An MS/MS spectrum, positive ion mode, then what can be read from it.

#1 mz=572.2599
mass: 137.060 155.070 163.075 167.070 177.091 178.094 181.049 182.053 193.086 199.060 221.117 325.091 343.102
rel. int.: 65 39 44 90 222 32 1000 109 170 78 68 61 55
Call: Best ion formula, uncertain: C27H40NO12+. The selected precursor is its M+2 isotope peak. Elutes at 2.6 min.

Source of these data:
Listed for the study as a whole: Homo sapiens, environmental samples
Instrument: Orbitrap (Q-Exactive)
Preparation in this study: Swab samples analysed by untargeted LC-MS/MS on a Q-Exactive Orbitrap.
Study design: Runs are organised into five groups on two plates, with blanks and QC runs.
Material: swab
